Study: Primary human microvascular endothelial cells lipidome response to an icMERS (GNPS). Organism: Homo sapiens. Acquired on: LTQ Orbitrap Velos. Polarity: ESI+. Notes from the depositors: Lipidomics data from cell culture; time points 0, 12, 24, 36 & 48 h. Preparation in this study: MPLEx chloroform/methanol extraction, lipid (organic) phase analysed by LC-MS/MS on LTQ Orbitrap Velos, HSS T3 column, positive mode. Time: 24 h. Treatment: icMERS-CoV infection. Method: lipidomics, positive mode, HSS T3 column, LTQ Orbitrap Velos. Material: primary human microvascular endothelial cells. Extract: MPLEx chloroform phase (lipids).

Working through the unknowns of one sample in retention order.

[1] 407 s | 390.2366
306.2061 999 C18H28NO3+ loss of C3H4N2O
307.1429 178
372.2592 125
223.0519 53
362.2542 50
373.1786 32
334.2191 23
Interpretation: C21H32N3O4+; most likely C21H31N3O4 as [M+H]+. No structure assigned. A better scan would help confirm this. Estimated probability 0.71.

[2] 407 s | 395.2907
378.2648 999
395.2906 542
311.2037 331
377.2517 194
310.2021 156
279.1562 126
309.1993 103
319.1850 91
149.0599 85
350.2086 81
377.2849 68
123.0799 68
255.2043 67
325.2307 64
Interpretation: Precursor loses NH3 to 378.2648. Small ions: 123.0799 C8H11O+.

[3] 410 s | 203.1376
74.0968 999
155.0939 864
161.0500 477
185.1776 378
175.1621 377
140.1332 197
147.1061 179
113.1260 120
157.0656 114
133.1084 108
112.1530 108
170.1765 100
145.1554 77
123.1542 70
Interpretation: Precursor loses C5H7NO3 to 74.0968. Small ions: 74.0968 C4H12N+.

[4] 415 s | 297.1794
196.0963 999 C10H14NO3+
253.1902 515 C14H25N2O2+ loss of CO2
102.0908 481 C5H12NO+
279.2307 322
123.1164 171 C9H15+
224.2002 161
195.1105 137
112.0388 128 C5H6NO2+
109.1007 120 C8H13+
280.2620 111
149.1320 81 C11H17+
175.0750 80
140.1430 73 C9H18N+
261.2208 63
Interpretation: C15H25N2O4+; most likely C15H24N2O4 as [M+H]+. No structure assigned. A better scan would help confirm this. Estimated probability 0.71.

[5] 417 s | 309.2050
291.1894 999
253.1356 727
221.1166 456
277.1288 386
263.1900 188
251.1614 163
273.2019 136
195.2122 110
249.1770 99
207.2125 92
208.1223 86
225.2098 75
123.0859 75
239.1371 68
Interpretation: The ion is C18H29O4+. A better scan would help confirm this. Some main peaks are unassigned, so the spectrum may be mixed.

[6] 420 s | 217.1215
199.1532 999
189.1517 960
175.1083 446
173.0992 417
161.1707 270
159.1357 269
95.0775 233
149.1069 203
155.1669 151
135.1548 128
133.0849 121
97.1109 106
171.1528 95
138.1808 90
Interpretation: Tentative composition C14H17O2+. A better scan would help confirm this. Some main peaks are unassigned, so the spectrum may be mixed.

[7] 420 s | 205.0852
205.0858 999 C12H13O3+ (precursor)
177.1270 508
177.0905 426 C11H13O2+ loss of CO
149.0594 303 C9H9O2+ loss of C3H4O
135.0801 262 C9H11O+ loss of C3H2O2
177.0545 212 C10H9O3+ loss of C2H4
187.1115 172
149.0958 139 C10H13O+ loss of C2O2
149.1321 125
135.1167 120
159.0802 116 C11H11O+ loss of CH2O2
163.1114 110
121.1007 101 C9H13+ loss of C3O3
107.0487 71 C7H7O+ loss of C5H6O2
Interpretation: Tentative composition C12H13O3+. Estimated probability 0.71.

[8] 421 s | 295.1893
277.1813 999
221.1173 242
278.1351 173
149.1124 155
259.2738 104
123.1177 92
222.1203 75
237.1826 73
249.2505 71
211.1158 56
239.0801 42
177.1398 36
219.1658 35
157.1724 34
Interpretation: Tentative composition C17H27O4+.

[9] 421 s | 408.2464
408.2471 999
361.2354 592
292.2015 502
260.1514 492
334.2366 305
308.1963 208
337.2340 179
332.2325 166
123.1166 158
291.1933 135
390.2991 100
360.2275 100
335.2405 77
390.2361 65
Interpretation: Precursor loses H2O to 390.2361. Tentative formulas, best first: C21H34N3O5+ 0.66. If right, neutral C21H33N3O5, [M+H]+. If C21H34N3O5+: fragments: 390.2361 C21H32N3O4+, 360.2275 C20H30N3O3+, 334.2366 C20H32NO3+, 332.2325 C19H30N3O2+, 308.1963 C16H26N3O3+, 292.2015 C16H26N3O2+, 123.1166 C9H15+.

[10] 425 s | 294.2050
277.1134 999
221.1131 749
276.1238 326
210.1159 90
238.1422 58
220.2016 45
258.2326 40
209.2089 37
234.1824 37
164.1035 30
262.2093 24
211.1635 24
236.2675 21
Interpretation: Tentative composition C17H28NO3+. Some main peaks are unassigned, so the spectrum may be mixed.

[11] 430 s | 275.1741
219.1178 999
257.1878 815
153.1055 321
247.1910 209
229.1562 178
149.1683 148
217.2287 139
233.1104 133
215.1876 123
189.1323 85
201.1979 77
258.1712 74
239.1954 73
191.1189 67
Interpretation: Tentative composition C16H23N2O2+. This ion alone may not settle the call.

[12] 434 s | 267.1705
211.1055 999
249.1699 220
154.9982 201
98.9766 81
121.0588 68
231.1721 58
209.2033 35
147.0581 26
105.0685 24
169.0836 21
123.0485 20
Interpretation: The ion is C12H28O4P+. A better scan would help confirm this. Some main peaks are unassigned, so the spectrum may be mixed.

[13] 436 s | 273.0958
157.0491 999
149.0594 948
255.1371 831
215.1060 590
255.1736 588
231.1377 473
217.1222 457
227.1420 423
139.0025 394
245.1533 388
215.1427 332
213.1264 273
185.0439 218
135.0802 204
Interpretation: Small ions: 157.0491 C7H9O4+, 135.0802 C9H11O+.

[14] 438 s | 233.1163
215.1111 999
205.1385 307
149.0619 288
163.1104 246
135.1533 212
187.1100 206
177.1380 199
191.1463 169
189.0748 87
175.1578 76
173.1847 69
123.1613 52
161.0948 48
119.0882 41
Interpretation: Tentative composition C14H17O3+. Some main peaks are unassigned, so the spectrum may be mixed.

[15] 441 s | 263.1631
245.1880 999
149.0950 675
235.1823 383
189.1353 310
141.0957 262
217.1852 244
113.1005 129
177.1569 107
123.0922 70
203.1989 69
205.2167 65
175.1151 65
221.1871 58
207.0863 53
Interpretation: Tentative composition C16H23O3+. Some main peaks are unassigned, so the spectrum may be mixed.

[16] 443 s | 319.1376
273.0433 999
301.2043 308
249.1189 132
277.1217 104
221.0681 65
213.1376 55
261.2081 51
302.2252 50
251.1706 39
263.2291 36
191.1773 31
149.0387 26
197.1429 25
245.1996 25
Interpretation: Tentative composition C14H23O8+. A better scan would help confirm this. Some main peaks are unassigned, so the spectrum may be mixed.

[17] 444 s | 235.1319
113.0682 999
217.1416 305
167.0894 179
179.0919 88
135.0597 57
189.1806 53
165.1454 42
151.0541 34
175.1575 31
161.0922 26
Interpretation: The ion is C14H19O3+. A better scan would help confirm this. Some main peaks are unassigned, so the spectrum may be mixed.

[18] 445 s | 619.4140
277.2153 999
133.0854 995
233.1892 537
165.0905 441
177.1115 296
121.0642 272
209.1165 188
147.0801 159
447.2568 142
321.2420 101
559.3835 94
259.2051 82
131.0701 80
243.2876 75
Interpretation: Small ions: 133.0854 C6H13O3+, 131.0701 C6H11O3+, 121.0642 C8H9O+. Often a marker: 133.0854 (polyethylene glycol unit); isomers are possible. Tentative formulas, best first: C31H59N2O10+ 0.44.

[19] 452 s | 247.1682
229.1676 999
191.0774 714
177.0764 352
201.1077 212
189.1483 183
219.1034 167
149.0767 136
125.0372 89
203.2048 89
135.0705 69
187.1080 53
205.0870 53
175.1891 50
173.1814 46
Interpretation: The ion is C16H23O2+. A better scan would help confirm this. Some main peaks are unassigned, so the spectrum may be mixed.

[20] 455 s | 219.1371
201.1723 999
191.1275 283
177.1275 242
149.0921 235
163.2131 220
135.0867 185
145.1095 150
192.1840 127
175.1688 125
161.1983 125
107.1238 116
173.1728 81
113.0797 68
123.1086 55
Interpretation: The ion is C14H19O2+. A better scan would help confirm this. Some main peaks are unassigned, so the spectrum may be mixed.

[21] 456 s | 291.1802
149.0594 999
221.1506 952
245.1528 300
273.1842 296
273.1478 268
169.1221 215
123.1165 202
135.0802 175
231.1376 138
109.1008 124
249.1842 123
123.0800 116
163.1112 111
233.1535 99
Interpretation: Small ions: 169.1221 C10H17O2+, 123.1165 C9H15+, 109.1008 C8H13+.

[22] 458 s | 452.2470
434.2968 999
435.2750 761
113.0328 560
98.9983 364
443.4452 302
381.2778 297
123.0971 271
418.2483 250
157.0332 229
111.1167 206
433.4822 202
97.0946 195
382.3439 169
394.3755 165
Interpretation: Small ions: 111.1167 C8H15+.

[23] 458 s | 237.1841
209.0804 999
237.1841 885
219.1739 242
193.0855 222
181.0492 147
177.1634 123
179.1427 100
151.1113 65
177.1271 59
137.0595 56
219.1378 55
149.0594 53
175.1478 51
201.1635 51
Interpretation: C15H25O2+; most likely C15H24O2 as [M+H]+. No structure assigned.

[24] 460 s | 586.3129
569.2881 999 C36H41O6+ loss of NH3
135.0800 675 C9H11O+
325.1788 422 C21H25O3+
285.1476 405 C18H21O3+
133.0644 111 C9H9O+
419.2203 105 C27H31O4+
173.0956 76 C12H13O+
191.1060 40
199.1687 29
457.2368 24
107.0488 22
Interpretation: [M+NH4]+ of C36H40O6; a weak lead is CC(C)(c1ccc(O)cc1)c1ccc(OCC(O)COc2ccc(C(C)(C)c3ccc(OCC4CO4)cc3)cc2)cc1 or something close to it. Likely class: Benzene and substituted derivatives. Estimated probability 0.50.
Possible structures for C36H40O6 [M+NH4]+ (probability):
  CC(C)(c1ccc(O)cc1)c1ccc(OCC(O)COc2ccc(C(C)(C)c3ccc(OCC4CO4)cc3)cc2)cc1 0.39
  CC1(C)c2ccc(cc2)OCC(O)COc2ccc(cc2)C(C)(C)c2ccc(cc2)OCC(O)COc2ccc1cc2 0.32
  not listed 0.29

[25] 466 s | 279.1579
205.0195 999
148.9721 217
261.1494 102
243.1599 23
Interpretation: The ion is C16H23O4+. A better scan would help confirm this. Some main peaks are unassigned, so the spectrum may be mixed.

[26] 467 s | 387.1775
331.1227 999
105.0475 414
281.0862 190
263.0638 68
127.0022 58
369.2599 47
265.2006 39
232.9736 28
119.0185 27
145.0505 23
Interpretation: Tentative composition C22H27O6+. A better scan would help confirm this. Some main peaks are unassigned, so the spectrum may be mixed.

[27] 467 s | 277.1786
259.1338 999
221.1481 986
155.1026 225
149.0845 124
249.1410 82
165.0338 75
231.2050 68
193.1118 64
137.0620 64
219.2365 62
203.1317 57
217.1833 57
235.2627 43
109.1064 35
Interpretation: The ion is C17H25O3+. A better scan would help confirm this. Some main peaks are unassigned, so the spectrum may be mixed.

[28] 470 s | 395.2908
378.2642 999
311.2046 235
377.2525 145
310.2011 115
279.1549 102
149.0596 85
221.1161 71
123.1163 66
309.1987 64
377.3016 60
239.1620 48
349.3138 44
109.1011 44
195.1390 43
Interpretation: Precursor loses NH3 to 378.2642. Small ions: 123.1163 C9H15+.

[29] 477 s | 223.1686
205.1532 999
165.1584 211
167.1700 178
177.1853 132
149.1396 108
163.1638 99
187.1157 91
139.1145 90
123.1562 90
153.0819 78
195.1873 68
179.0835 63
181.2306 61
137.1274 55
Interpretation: Tentative composition C14H23O2+. A better scan would help confirm this. Some main peaks are unassigned, so the spectrum may be mixed.
